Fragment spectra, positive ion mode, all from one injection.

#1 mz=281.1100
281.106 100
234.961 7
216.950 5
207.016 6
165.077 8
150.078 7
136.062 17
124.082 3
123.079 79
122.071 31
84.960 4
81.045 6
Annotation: Small ions: 150.078 C6H8N5+, 136.062 C5H6N5+, 81.045 C4H5N2+. Retention 0.5 min.

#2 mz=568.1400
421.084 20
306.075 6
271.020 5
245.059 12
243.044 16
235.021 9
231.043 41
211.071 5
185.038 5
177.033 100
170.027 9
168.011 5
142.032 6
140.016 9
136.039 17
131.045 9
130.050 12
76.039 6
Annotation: Small ions: 130.050 C5H8NO3+, 76.039 C2H6NO2+. Retention 0.5 min.

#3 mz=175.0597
175.060 14 C7H11O5+ (precursor)
151.938 47
149.008 31
147.065 44 C6H11O4+ (CO lost)
133.927 19
129.055 22 C6H9O3+ (CH2O2 lost)
111.044 33 C6H7O2+ (CH2O2 + H2O lost)
103.039 15 C4H7O3+ (C3H4O2 lost)
99.044 48 C5H7O2+ (C2H4O3 lost)
92.900 17
87.044 53 C4H7O2+ (C3H4O3 lost)
85.029 39 C4H5O2+ (C3H6O3 lost)
83.049 64 C5H7O+ (C2H4O4 lost)
81.034 17 C5H5O+ (C2H6O4 lost)
71.049 21 C4H7O+ (C3H4O4 lost)
69.034 100 C4H5O+ (C3H6O4 lost)
57.034 17 C3H5O+ (C4H6O4 lost)
55.055 16 C4H7+ (C3H4O5 lost)
Annotation: C7H11O5+; most likely C7H10O5 as [M+H]+. No structure assigned. (p = 0.71). Retention 0.5 min.
Structure candidates, most likely first: O=COC1COC2C(O)COC12 as [M+H]+ (41%) | [2-(3,4-dihydroxyoxolan-2-yl)-2-hydroxyethyl] formate, O=COCC(O)C1OCC(O)C1O as [M+H-H2O]+ (6%) | 3,5,10,11-tetraoxatricyclo[6.2.1.02,6]undecan-7-ol, OC1C2COC(O2)C2OCOC12 as [M+H]+ (6%) | not listed (47%)

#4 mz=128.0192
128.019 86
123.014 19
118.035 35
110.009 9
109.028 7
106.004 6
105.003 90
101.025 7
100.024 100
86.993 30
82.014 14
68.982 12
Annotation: Probably not a sample metabolite as such: magnesium adduct ion, MgC3H6NO3+. (p = 0.73). Retention 0.5 min.

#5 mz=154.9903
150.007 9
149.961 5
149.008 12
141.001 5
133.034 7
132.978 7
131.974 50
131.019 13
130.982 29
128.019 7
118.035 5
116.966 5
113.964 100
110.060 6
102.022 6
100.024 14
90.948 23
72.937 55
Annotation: Likely inorganic or metal-containing ion. (p = 0.80). Retention 0.5 min.

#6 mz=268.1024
239.043 12
220.982 15
201.039 71 C8H9O6+ (CH9NO2 lost)
187.024 60 C7H7O6+ (C2H11NO2 lost)
173.045 22 C7H9O5+ (C2H9NO3 lost)
159.029 27 C6H7O5+ (C3H11NO3 lost)
157.050 24 C7H9O4+ (C2H9NO4 lost)
142.026 25 C6H6O4+•
141.018 28 C6H5O4+ (C3H13NO4 lost)
136.062 85
131.034 16 C5H7O4+ (C4H11NO4 lost)
127.002 35 C5H3O4+ (C4H15NO4 lost)
125.023 27 C6H5O3+ (C3H13NO5 lost)
113.023 100 C5H5O3+ (C4H13NO5 lost)
103.039 15 C4H7O3+ (C5H11NO5 lost)
99.008 30 C4H3O3+ (C5H15NO5 lost)
85.029 22 C4H5O2+ (C5H13NO6 lost)
75.044 15 C3H7O2+ (C6H11NO6 lost)
Annotation: Tentative composition C9H18NO8+. The call may need more than this one scan. (p = 0.76). Retention 0.5 min.

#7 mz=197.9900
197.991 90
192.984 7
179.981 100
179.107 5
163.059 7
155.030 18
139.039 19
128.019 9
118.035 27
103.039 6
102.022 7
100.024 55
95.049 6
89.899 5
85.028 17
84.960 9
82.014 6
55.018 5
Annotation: Precursor loses H2O to 179.981. Retention 0.5 min.

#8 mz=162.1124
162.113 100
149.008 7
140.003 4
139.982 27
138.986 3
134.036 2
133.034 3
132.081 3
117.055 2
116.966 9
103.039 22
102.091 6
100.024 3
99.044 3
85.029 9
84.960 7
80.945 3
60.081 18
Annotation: The ion is C7H16NO3+. Retention 0.6 min.

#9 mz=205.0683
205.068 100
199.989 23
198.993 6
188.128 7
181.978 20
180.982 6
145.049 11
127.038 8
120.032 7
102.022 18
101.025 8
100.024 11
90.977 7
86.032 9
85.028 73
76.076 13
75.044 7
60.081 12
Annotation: Tentative composition C6H14NaO6+. This scan alone may not settle the call. Retention 0.6 min.

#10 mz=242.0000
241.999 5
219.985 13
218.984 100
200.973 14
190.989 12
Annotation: Likely inorganic or metal-containing ion. (p = 0.80). Retention 0.6 min.

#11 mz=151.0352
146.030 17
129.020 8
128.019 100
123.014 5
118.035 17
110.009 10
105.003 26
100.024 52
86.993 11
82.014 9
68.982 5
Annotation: Probably not a sample metabolite as such: magnesium adduct ion, MgC5H7N2O2+. (p = 0.79). Retention 0.6 min.

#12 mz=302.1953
302.195 100 C15H28NO5+ (precursor)
223.067 36
207.030 3
202.107 58 C9H16NO4+ (C6H12O lost)
171.014 3
162.076 18 C6H12NO4+ (C9H16O lost)
145.049 10 C6H9O4+ (C9H19NO lost)
128.106 3
123.117 14 C9H15+ (C6H13NO5 lost)
102.091 46 C5H12NO+
81.070 4 C6H9+
Annotation: [M+H]+ of C15H27NO5; best candidate, uncertain: CC1(C)CC(O)CC(C)(C)N1CCOC(=O)CCC(=O)O. (p = 0.56). Retention 0.6 min.
Structure candidates for C15H27NO5 [M+H]+, most likely first: CC1(C)CC(O)CC(C)(C)N1CCOC(=O)CCC(=O)O (56%) | CC1(C)CC(OC(=O)CCC(=O)O)CC(C)(C)N1CCO (5%) | not listed (39%)

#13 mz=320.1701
320.170 100 C14H26NO7+ (precursor)
293.039 6
292.043 7
291.041 3
279.163 2
278.159 42 C12H24NO6+ (C2H2O lost)
260.149 29 C12H22NO5+ (C2H4O2 lost)
236.149 8 C10H22NO5+ (C4H4O2 lost)
162.112 2 C7H16NO3+ (C7H10O4 lost)
144.102 12 C7H14NO2+ (C7H12O5 lost)
117.055 3 C5H9O3+
58.066 9 C3H8N+
Annotation: C14H26NO7+; most likely C14H25NO7 as [M+H]+. No structure assigned. (p = 0.79). Retention 0.6 min.
Structure candidates for C14H25NO7 [M+H]+, most likely first: 4-(2,3-diacetyloxypropoxy)-2-(trimethylazaniumyl)butanoate, CC(=O)OCC(COCCC(C(=O)[O-])[N+](C)(C)C)OC(C)=O (48%) | not listed (52%)

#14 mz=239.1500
234.961 22
216.950 14
195.123 13 C8H19O5+ (C2H4O lost)
193.985 7
192.984 19
133.086 41 C6H13O3+ (C4H10O3 lost)
102.970 4
89.060 100 C4H9O2+ (C6H14O4 lost)
84.960 28
73.029 9 C3H5O2+ (C7H18O4 lost)
Annotation: Likely pentaethylene glycol, OCCOCCOCCOCCOCCO or a close isomer (C10H22O6, [M+H]+). (p = 0.82). Retention 0.6 min.
Structure candidates for C10H22O6 [M+H]+, most likely first: pentaethylene glycol, OCCOCCOCCOCCOCCO (43%) | not listed (57%)

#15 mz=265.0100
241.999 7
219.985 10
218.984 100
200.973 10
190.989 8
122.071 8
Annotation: Likely inorganic or metal-containing ion. (p = 0.80). Retention 0.6 min.

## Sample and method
Source given for the study: environmental samples
Mass spectrometer: Q Exactive
Preparation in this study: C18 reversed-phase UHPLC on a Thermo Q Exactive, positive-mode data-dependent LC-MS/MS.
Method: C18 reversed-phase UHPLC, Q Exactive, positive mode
Title: EMP 500 Metabolomics
